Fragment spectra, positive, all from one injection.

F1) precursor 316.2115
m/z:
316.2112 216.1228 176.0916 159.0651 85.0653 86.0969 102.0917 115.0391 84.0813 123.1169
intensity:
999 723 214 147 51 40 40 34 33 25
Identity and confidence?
Main product ions: 216.1228 C10H18NO4+, 176.0916 C7H14NO4+. [M+H]+ of C16H29NO5; best candidate, uncertain: COC(=O)CCC(=O)OCCN1C(C)(C)CC(O)CC1(C)C. It comes off at 2.1 min.
Ranked candidates for C16H29NO5 [M+H]+: COC(=O)CCC(=O)OCCN1C(C)(C)CC(O)CC1(C)C 65%; C=C(CC(=O)OC)OOCCN1C(C)(C)CC(O)CC1(C)C 6%; COC(=O)CCC(=O)OCCN1C(C)(C)CCC(O)C1(C)C 3%; other 26%

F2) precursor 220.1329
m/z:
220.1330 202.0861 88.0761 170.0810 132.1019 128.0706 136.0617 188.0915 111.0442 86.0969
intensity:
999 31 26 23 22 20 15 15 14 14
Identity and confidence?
C13H18NO2+; most likely C13H17NO2 as [M+H]+. No structure assigned. This scan alone may not settle the call. It comes off at 1.8 min.

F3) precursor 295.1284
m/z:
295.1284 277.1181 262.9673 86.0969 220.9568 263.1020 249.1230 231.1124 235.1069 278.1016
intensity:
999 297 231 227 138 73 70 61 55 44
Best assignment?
C14H19N2O5+; most likely C14H18N2O5 as [M+H]+. No structure assigned. This scan alone may not settle the call. It comes off at 2.0 min.
Ranked candidates for C14H18N2O5 [M+H]+: NC(=O)CCC(NC(Cc1ccccc1)C(=O)O)C(=O)O 11%; Aspartame, COC(=O)C(Cc1ccccc1)NC(=O)C(N)CC(=O)O 6%; other 83%

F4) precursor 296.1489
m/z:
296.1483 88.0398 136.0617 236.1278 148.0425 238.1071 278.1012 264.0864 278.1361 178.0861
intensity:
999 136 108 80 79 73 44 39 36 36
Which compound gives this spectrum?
Best ion formula, uncertain: C15H22NO5+. It comes off at 1.5 min.

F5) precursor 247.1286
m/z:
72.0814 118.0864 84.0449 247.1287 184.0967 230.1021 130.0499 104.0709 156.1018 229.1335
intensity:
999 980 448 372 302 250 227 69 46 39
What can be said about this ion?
Fragment formulas: 118.0864 C5H12NO2+, 72.0814 C4H10N+. [M+H]+ of C10H18N2O5; best candidate, uncertain: gamma-glutamylvaline, CC(C)C(NC(=O)CCC(N)C(=O)O)C(=O)O. Likely class: Carboxylic acids and derivatives. It comes off at 1.3 min.
Ranked candidates for C10H18N2O5 [M+H]+: gamma-glutamylvaline, CC(C)C(NC(=O)CCC(N)C(=O)O)C(=O)O 70%; 2-amino-5-[[(1S)-1-carboxybutyl]amino]-5-oxopentanoic acid, CCCC(NC(=O)CCC(N)C(=O)O)C(=O)O 4%; other 26%

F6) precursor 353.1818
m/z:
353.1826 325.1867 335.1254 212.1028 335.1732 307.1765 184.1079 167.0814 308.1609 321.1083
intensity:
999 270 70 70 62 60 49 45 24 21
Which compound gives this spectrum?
Ion formula C16H25N4O5+; adduct and structure open. It comes off at 2.2 min.

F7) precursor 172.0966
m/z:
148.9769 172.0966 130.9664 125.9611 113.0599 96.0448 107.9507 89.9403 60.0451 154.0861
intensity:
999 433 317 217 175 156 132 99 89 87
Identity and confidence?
Peaks explained: 154.0861 C8H12NO2+, 113.0599 C6H9O2+, 96.0448 C5H6NO+, 60.0451 C2H6NO+. Best ion formula, uncertain: C8H14NO3+. Some main peaks are unassigned, so the spectrum may be mixed. It comes off at 1.4 min.

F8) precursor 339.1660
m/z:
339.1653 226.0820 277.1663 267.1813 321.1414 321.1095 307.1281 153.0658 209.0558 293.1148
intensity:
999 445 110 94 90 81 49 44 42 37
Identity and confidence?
Best ion formula, uncertain: C15H23N4O5+. This scan alone may not settle the call. It comes off at 2.1 min.

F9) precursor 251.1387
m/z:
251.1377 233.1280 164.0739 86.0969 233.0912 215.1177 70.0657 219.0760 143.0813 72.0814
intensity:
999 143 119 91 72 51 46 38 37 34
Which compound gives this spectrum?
Mass differences fit H2O to 233.1280, 2 H2O to 215.1177. By mass alone: 86.0969 C5H12N+, 72.0814 C4H10N+, 70.0657 C4H8N+. Often a marker: 86.0969 (leucine or isoleucine immonium), 70.0657 (proline immonium); isomers are possible. It comes off at 1.8 min.

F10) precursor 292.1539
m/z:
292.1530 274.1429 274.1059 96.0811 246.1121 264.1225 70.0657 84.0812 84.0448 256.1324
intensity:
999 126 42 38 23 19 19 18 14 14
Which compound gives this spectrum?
Mass differences fit C2H4 to 264.1225, C2H6O to 246.1121. By mass alone: 96.0811 C6H10N+, 84.0812 C5H10N+, 84.0448 C4H6NO+, 70.0657 C4H8N+. Often a marker: 70.0657 (proline immonium); isomers are possible. It comes off at 1.8 min.

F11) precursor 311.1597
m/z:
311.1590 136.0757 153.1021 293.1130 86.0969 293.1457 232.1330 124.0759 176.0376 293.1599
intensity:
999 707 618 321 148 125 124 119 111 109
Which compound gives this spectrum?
C15H23N2O5+; most likely C15H22N2O5 as [M+H]+. No structure assigned. It comes off at 1.5 min.
Ranked candidates for C15H22N2O5 [M+H]+: NCCCCC(NC(Cc1ccc(O)cc1)C(=O)O)C(=O)O 21%; NC(CCCCNC(Cc1ccc(O)cc1)C(=O)O)C(=O)O 8%; other 71%

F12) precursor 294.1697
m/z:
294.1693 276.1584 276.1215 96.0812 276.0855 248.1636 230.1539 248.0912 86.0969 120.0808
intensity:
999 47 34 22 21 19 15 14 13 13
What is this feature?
Fragments: 230.1539 C15H20NO+, 120.0808 C8H10N+, 96.0812 C6H10N+, 86.0969 C5H12N+. Ion formula C16H24NO4+; adduct and structure open. It comes off at 2.1 min.

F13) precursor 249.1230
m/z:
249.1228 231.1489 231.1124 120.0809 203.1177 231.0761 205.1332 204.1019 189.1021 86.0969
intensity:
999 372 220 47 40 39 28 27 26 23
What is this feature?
Ion formula C13H17N2O3+; adduct and structure open. It comes off at 1.9 min.

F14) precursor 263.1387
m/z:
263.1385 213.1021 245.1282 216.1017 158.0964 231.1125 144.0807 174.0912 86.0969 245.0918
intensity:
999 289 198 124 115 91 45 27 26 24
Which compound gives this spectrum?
C14H19N2O3+; most likely C14H18N2O3 as [M+H]+. No structure assigned. It comes off at 2.2 min.

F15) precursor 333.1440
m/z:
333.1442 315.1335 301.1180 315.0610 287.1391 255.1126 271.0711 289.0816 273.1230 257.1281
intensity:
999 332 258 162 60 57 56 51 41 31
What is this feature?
C17H21N2O5+; most likely C17H20N2O5 as [M+H]+. No structure assigned. It comes off at 1.8 min.

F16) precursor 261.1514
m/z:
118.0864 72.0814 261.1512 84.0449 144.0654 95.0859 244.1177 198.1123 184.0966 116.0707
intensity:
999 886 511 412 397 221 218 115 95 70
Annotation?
By mass alone: 95.0859 C7H11+. It comes off at 1.8 min.

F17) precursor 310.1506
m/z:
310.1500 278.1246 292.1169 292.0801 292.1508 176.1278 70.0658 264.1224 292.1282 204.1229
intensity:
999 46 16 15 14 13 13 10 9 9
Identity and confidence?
Mass differences fit CH4O to 278.1246. It comes off at 1.6 min.

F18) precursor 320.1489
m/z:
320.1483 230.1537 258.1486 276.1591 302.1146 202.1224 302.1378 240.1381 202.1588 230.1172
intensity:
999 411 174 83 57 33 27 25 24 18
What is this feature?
C17H22NO5+; most likely C17H21NO5 as [M+H]+. No structure assigned. It comes off at 2.3 min.

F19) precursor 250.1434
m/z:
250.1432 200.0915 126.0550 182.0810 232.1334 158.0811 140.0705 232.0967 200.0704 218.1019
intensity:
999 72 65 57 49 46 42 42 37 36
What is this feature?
Ion formula C14H20NO3+; adduct and structure open. It comes off at 1.6 min.

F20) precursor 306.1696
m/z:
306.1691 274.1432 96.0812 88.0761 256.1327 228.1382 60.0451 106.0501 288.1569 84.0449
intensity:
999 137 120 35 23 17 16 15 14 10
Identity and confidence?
C17H24NO4+; most likely C17H23NO4 as [M+H]+. No structure assigned. It comes off at 1.8 min.
Ranked candidates for C17H23NO4 [M+H]+: COC1CC=C2CCN3CCCC4(O)COC(=O)C=C4C23C1 18%; other 82%

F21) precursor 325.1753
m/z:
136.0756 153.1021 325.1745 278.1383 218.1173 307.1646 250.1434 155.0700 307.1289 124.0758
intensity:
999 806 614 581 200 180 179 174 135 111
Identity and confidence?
Mass differences fit C2H5NO2 to 250.1434. By mass alone: 136.0756 C8H10NO+, 124.0758 C7H10NO+. Often a marker: 136.0756 (tyrosine immonium); isomers are possible. It comes off at 2.3 min.

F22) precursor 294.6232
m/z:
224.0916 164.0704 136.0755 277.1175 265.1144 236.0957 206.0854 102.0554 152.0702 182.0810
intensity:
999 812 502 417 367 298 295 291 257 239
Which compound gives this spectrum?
No confident match or formula. It comes off at 1.5 min.

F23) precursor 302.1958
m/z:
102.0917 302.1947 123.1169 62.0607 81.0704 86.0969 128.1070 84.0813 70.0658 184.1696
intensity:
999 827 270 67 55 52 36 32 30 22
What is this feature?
Ranked ion formulas (unconfirmed): C15H28NO5+, score 0.89. The first would be C15H27NO5 as [M+H]+. By mass alone: 123.1169 C9H15+, 102.0917 C5H12NO+, 86.0969 C5H12N+, 81.0704 C6H9+. It comes off at 1.7 min.

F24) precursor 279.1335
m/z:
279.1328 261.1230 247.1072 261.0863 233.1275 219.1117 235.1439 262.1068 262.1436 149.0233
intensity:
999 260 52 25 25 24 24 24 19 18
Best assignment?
Ranked ion formulas (unconfirmed): C14H19N2O4+, score 0.84. The first would be C14H18N2O4 as [M+H]+. Mass differences fit H2O to 261.1230, CH4O to 247.1072. By mass alone: 149.0233 C8H5O3+. It comes off at 2.1 min.

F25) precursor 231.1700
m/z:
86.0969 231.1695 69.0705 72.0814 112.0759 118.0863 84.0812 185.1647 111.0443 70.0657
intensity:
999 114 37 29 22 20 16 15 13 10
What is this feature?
Tentatively H-Ile-Val-OH, CCC(C)C(N)C(=O)NC(C(=O)O)C(C)C or a related isomer (C11H22N2O3, [M+H]+). Likely class: Carboxylic acids and derivatives. It comes off at 1.7 min.
Ranked candidates for C11H22N2O3 [M+H]+: H-Ile-Val-OH, CCC(C)C(N)C(=O)NC(C(=O)O)C(C)C 52%; Leucylvaline, CC(C)CC(N)C(=O)NC(C(=O)O)C(C)C 6%; other 42%

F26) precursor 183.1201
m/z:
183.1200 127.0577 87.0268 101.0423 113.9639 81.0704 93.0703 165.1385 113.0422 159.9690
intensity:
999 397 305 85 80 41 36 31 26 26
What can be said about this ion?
Fragments: 127.0577 C7H11S+, 87.0268 C4H7S+. Best ion formula, uncertain: C11H19S+. It comes off at 1.9 min.

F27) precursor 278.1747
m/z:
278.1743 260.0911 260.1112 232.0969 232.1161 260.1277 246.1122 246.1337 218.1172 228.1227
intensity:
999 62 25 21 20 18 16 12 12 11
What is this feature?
Best ion formula, uncertain: C16H24NO3+. This spectrum alone may not be enough to confirm it. It comes off at 1.7 min.

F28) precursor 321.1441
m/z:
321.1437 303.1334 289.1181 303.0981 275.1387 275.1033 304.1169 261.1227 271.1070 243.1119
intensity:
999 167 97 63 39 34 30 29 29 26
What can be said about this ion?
Peaks explained: 289.1181 C15H17N2O4+, 275.1387 C15H19N2O3+, 275.1033 C14H15N2O4+. Ion formula C16H21N2O5+; adduct and structure open. It comes off at 2.1 min.

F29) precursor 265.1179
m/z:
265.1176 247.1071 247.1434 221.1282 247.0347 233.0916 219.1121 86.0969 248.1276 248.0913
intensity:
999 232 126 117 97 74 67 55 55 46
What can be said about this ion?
Ion formula C13H17N2O4+; adduct and structure open. It comes off at 1.9 min.

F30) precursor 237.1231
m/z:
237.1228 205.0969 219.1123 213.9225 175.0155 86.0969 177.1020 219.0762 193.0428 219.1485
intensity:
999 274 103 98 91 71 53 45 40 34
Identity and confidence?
C12H17N2O3+; most likely C12H16N2O3 as [M+H]+. No structure assigned. It comes off at 1.9 min.

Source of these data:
Source given for the study: environmental samples
MS platform: QExactive+
Study design: Interlaboratory ring trial of non-targeted LC-MS/MS of dissolved organic matter (DOM). Seawater DOM extract was mixed with different amounts of Synechococcus algal extract and spiked with standards, and this data set comes from one laboratory. The design supports comparing sample types with differing algal extract proportions.
Material: seawater DOM extract (SPE PPL) mixed with algal extract
Treatment: DOM plus medium algal extract (15 ug)
Dataset: DOM LCMS Interlab Ring Trial - Lab 9
Keywords: Interlab DOM LCMS ring trial
Repository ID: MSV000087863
